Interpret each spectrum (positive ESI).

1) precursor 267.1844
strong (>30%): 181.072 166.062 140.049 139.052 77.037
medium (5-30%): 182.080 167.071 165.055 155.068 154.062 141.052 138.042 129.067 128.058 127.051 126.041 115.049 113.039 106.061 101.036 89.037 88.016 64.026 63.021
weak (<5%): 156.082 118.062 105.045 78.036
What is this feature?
Probably not a sample metabolite as such: calcium adduct ion, CaC14H29NO+. Estimated probability 0.55. RT = 105 s

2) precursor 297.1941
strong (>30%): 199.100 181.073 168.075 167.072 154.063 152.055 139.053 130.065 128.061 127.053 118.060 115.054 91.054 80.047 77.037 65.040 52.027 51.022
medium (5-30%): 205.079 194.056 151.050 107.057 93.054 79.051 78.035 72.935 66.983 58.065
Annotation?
The ion is C19H25N2O+. A better scan would help confirm this. Much of the strong signal is not assigned to this ion. RT = 105 s

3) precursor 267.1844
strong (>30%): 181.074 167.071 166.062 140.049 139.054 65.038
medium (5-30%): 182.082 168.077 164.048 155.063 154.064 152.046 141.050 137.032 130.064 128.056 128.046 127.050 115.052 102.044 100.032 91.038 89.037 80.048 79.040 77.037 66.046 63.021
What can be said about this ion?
Probably not a sample metabolite as such: calcium adduct ion, CaC14H29NO+. Estimated probability 0.55. RT = 105 s

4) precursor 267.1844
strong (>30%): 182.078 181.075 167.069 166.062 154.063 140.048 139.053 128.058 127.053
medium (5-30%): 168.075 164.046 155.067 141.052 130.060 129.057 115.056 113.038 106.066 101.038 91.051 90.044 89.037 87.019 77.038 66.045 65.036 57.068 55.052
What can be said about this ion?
Probably not a sample metabolite as such: calcium adduct ion, CaC14H29NO+. Estimated probability 0.55. RT = 107 s

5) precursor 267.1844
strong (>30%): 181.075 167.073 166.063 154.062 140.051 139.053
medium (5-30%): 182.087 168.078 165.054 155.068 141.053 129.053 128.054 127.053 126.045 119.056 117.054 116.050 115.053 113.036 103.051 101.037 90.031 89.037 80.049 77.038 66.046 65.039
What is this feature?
Probably not a sample metabolite as such: calcium adduct ion, CaC14H29NO+. Estimated probability 0.55. RT = 107 s

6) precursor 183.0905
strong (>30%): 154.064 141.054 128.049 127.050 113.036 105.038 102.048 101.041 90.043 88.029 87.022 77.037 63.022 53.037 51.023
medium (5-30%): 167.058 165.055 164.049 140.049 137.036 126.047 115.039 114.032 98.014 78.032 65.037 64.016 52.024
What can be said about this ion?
C12H11N2+; most likely C12H10N2 as [M+H]+. No structure assigned. A better scan would help confirm this. Estimated probability 0.92. RT = 107 s.
Ranked candidates for C12H10N2 [M+H]+: 5,10-dihydrophenazine, c1ccc2c(c1)Nc1ccccc1N2 7%; 9H-carbazol-3-amine, Nc1ccc2[nH]c3ccccc3c2c1 5%; other 88%
Fragment ions: 51.023 C4H3+ (C8H8N2 lost); 53.037 C4H5+ (C8H6N2 lost); 63.022 C5H3+ (C7H8N2 lost); 65.037 C5H5+ (C7H6N2 lost); 77.037 C6H5+ (C6H6N2 lost); 78.032 C5H4N+ (C7H7N lost); 128.049 C9H6N+ (C3H5N lost); 140.049 C10H6N+ (C2H5N lost); 154.064 C11H8N+ (CH3N lost)

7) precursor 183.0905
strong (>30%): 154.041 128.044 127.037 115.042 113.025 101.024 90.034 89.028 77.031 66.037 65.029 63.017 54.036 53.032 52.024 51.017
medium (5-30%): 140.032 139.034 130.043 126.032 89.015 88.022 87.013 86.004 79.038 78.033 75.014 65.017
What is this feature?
Small ions: 90.034 C6H4N+. No confident formula. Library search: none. RT = 108 s

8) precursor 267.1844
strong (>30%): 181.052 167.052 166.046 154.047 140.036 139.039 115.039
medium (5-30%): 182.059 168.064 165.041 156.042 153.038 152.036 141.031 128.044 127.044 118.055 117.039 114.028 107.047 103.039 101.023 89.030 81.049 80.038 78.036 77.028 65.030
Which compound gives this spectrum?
Ion formula probably C18H23N2+. A better scan would help confirm this. Much of the strong signal is not assigned to this ion. RT = 108 s

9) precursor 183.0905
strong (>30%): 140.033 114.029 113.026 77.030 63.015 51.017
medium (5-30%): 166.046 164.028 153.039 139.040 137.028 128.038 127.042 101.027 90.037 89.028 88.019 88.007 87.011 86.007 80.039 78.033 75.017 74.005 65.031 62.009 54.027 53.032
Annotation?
The ion is C12H11N2+. A better scan would help confirm this. Much of the strong signal is not assigned to this ion. RT = 108 s

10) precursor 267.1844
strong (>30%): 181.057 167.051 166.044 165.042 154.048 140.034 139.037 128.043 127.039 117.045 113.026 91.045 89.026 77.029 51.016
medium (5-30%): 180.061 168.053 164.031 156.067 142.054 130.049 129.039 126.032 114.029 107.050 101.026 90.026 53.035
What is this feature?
Ion formula probably C18H23N2+. A better scan would help confirm this. Much of the strong signal is not assigned to this ion. RT = 108 s

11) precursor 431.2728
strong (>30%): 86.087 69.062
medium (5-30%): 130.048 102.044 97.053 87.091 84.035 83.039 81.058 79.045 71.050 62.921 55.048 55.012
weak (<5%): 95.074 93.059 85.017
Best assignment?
The ion is C21H39N2O7+. A better scan would help confirm this. Much of the strong signal is not assigned to this ion. RT = 109 s

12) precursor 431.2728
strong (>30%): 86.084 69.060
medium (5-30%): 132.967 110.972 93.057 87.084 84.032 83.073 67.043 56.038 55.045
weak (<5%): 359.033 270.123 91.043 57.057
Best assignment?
C21H39N2O7+; most likely C21H38N2O7 as [M+H]+. No structure assigned. A better scan would help confirm this. Estimated probability 0.90. RT = 109 s.
Ranked candidates for C21H38N2O7 [M+H]+: CCCCCCCC(O)CC(=O)NC(CC(C)C)C(=O)NC(CCC(=O)O)C(=O)O (in silico) 8%; CCCCCCCC(O)CC(=O)CC(C)CC(N)C(=O)NC(CCC(=O)O)C(=O)O 4%; other 88%

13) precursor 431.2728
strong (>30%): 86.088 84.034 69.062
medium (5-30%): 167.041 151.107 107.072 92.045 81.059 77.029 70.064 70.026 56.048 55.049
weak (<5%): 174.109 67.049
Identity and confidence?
The ion is C21H39N2O7+. A better scan would help confirm this. Much of the strong signal is not assigned to this ion. RT = 110 s

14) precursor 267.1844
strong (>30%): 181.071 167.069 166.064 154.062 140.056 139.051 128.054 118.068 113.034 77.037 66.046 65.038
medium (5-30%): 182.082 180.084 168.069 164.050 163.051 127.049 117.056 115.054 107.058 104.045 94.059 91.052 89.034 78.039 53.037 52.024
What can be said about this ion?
Probably not a sample metabolite as such: calcium adduct ion, CaC14H29NO+. Estimated probability 0.55. RT = 110 s

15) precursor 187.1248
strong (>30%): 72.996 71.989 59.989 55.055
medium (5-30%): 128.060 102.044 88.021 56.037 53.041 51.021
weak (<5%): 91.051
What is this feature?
C9H19N2S+; most likely C9H18N2S as [M+H]+. No structure assigned. A better scan would help confirm this. Estimated probability 0.85. RT = 111 s.
Fragment ions: 51.021 C4H3+ (C5H16N2S lost); 55.055 C4H7+ (C5H12N2S lost); 59.989 CH2NS+ (C8H17N lost); 71.989 C2H2NS+ (C7H17N lost); 88.021 C3H6NS+ (C6H13N lost)

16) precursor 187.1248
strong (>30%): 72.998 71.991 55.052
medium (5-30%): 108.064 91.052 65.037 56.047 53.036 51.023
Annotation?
C9H19N2S+; most likely C9H18N2S as [M+H]+. No structure assigned. A better scan would help confirm this. Estimated probability 0.85. RT = 111 s.
Fragment ions: 51.023 C4H3+ (C5H16N2S lost); 65.037 C5H5+ (C4H14N2S lost); 71.991 C2H2NS+ (C7H17N lost)

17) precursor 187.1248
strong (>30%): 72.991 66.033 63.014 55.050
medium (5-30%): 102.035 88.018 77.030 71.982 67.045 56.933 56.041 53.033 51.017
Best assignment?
Ion formula probably C9H19N2S+. A better scan would help confirm this. Much of the strong signal is not assigned to this ion. RT = 112 s

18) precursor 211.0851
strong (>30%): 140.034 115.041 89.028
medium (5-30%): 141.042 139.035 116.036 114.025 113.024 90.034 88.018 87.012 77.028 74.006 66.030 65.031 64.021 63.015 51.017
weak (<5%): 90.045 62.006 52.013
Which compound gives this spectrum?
Ion formula probably C13H11N2O+. A better scan would help confirm this. Much of the strong signal is not assigned to this ion. RT = 119 s

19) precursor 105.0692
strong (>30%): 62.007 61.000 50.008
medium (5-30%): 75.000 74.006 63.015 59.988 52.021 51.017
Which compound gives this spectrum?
The ion is C8H9+. Much of the strong signal is not assigned to this ion. RT = 119 s

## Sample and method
Source: Antarctic bacteria
MS platform: Agilent QTOF
Run details: medium: IMA
Study: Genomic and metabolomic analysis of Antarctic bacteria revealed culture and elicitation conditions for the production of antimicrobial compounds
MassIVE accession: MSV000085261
